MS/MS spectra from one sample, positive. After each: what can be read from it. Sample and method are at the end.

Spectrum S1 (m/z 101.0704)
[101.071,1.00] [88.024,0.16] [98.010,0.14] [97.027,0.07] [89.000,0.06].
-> Ion C4H9N2O+, likely [M+H]+ of C4H8N2O; structure open. Retention time: 10.7 min.

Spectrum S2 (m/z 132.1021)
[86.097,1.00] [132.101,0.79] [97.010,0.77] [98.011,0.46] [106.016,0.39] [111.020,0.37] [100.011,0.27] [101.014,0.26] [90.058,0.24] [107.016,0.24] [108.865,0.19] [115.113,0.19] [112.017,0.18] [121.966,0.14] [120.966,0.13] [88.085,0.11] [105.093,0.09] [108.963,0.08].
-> Ion C6H14NO2+, likely [M+H]+ of C6H13NO2; structure open. Much of the strong signal is not assigned to this ion. Retention time: 11.2 min.

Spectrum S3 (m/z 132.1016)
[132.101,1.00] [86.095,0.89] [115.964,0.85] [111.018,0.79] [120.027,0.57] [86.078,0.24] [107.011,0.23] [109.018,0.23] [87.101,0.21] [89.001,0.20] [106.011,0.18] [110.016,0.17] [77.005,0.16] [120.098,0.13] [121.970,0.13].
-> Composition C6H14NO2+; not identified further. This scan alone may not settle the call. Much of the strong signal is not assigned to this ion. Retention time: 11.2 min.

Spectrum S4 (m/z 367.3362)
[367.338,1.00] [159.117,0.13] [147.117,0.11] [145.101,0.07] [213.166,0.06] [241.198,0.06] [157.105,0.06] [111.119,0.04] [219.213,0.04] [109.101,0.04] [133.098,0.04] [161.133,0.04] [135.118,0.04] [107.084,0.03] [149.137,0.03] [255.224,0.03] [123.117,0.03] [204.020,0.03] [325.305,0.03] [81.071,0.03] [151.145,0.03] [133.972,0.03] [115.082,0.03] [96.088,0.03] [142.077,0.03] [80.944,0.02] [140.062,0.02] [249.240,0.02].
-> Ion formula probably C27H43+. Retention time: 10.8 min.

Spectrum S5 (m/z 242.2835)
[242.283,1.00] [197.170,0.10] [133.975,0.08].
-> Ion formula probably C16H36N+. This scan alone may not settle the call. Retention time: 11.2 min.

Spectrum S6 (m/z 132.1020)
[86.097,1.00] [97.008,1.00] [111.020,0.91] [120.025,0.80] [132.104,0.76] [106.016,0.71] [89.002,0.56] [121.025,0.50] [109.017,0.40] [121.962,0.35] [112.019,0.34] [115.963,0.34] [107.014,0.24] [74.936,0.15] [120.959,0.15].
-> Precursor loses CH2O2 to 86.097. Retention time: 11.2 min.

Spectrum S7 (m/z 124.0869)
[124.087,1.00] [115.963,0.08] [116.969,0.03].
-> Composition C6H10N3+; not identified further. This scan alone may not settle the call. Retention time: 11.2 min.

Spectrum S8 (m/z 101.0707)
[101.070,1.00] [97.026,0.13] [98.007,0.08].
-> Ion formula probably C4H9N2O+. This scan alone may not settle the call. Retention time: 10.9 min.

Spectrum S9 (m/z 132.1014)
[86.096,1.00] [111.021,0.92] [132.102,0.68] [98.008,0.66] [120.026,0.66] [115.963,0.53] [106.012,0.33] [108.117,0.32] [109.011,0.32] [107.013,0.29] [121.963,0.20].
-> Ion C6H14NO2+, likely [M+H]+ of C6H13NO2; structure open. Much of the strong signal is not assigned to this ion. Retention time: 10.7 min.

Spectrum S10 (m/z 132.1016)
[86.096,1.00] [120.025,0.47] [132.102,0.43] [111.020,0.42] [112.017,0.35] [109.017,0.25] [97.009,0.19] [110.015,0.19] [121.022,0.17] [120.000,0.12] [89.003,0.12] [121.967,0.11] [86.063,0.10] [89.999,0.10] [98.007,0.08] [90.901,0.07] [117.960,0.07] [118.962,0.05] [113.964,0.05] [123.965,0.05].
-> [M+H]+ of C6H13NO2; a weak lead is Leucine, CC(C)CC(N)C(=O)O or something close to it. Much of the strong signal is not assigned to this ion. Retention time: 11.3 min.

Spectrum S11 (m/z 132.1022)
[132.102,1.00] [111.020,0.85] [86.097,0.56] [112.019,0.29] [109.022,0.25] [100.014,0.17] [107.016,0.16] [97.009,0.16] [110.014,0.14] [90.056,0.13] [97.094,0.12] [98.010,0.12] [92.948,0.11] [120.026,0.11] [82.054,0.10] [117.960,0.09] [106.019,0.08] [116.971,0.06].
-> Composition C6H14NO2+; not identified further. Much of the strong signal is not assigned to this ion. Retention time: 10.9 min.

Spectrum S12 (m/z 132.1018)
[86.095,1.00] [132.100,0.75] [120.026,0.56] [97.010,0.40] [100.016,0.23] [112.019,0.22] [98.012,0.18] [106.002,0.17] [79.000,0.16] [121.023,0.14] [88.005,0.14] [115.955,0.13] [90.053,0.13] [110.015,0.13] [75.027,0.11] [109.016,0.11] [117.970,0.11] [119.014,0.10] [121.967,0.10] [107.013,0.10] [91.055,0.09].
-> Precursor loses CH2O2 to 86.095. Retention time: 11.2 min.

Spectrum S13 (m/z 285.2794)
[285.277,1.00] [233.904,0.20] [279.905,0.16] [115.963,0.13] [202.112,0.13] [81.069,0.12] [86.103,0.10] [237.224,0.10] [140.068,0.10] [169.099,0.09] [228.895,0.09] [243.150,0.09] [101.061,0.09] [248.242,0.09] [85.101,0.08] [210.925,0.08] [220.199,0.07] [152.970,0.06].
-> Ion formula probably C18H37O2+. This scan alone may not settle the call. Retention time: 11.2 min.

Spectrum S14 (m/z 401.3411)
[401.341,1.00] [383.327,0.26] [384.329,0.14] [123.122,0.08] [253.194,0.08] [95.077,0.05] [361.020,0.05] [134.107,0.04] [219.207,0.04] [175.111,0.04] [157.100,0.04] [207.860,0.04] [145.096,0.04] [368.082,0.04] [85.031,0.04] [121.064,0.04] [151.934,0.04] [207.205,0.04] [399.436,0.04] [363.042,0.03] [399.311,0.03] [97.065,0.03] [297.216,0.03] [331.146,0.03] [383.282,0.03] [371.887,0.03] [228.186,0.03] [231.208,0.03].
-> Composition C27H45O2+; not identified further. Retention time: 10.7 min.

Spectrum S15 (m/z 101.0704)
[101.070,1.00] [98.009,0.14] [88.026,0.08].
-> Ion formula probably C4H9N2O+. This scan alone may not settle the call. Retention time: 10.9 min.

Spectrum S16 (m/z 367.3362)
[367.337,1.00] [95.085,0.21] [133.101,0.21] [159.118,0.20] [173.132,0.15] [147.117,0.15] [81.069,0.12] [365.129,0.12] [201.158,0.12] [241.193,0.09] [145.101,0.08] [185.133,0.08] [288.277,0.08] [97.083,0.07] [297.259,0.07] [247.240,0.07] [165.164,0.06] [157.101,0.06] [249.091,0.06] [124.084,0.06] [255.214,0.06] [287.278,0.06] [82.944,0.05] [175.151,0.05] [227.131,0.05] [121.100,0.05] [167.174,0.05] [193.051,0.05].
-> Composition C27H43+; not identified further. Retention time: 10.8 min.

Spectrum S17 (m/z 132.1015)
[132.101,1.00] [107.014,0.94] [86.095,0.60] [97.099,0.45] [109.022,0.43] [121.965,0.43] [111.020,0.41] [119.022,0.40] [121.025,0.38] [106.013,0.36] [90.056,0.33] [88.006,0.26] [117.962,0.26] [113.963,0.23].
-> Composition C6H14NO2+; not identified further. Much of the strong signal is not assigned to this ion. Retention time: 10.7 min.

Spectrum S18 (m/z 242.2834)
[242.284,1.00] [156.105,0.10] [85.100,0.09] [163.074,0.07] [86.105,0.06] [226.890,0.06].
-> Composition C16H36N+; not identified further. Retention time: 11.2 min.

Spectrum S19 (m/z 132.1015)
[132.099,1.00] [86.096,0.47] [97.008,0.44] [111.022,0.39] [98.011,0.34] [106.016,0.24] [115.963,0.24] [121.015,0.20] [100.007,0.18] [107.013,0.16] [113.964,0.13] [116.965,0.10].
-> Precursor loses CH2O2 to 86.096. Retention time: 10.7 min.

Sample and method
Instrument: maXis
Sample: run type: pooled QC
Study: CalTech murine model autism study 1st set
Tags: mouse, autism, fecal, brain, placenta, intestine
